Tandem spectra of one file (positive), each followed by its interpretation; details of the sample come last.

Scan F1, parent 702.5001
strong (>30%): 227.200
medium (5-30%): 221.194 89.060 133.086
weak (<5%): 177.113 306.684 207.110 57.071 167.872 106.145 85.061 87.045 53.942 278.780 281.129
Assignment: [M+NH4]+ of C34H68O13; probably CCCCCCCCCCCC(=O)OCCOCCOCCOCCOCCOCCOCCOCCOCCOCCOCCO or a near isomer. Class: Fatty Acyls. Elutes at 10.3 min.
Peak formulas, by exact mass: 227.200 C14H27O2+ | 133.086 C6H13O3+ | 89.060 C4H9O2+
Chance of each structure for C34H68O13 [M+NH4]+: CCCCCCCCCCCC(=O)OCCOCCOCCOCCOCCOCCOCCOCCOCCOCCOCCO (73%) | something else (27%)

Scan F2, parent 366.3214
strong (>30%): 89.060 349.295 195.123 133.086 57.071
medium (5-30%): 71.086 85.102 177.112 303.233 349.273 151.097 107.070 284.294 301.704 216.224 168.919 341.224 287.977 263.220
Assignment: Mass differences fit NH3 to 349.295. Elutes at 10.5 min.

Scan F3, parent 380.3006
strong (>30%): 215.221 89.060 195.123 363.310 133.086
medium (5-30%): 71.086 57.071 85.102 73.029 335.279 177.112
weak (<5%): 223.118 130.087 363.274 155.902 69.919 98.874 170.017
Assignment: Tentative composition C19H42NO6+. Elutes at 10.6 min.
Peak formulas, by exact mass: 335.279 C18H39O5+ (loss of CH3NO) | 223.118 C9H19O6+ (loss of C10H23N) | 195.123 C8H19O5+ (loss of C11H23NO) | 177.112 C8H17O4+ | 133.086 C6H13O3+ | 130.087 C6H12NO2+ | 89.060 C4H9O2+ | 85.102 C6H13+ | 73.029 C3H5O2+ | 71.086 C5H11+ | 57.071 C4H9+

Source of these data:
This injection: run type: blank; method: laboratory 8
Dataset: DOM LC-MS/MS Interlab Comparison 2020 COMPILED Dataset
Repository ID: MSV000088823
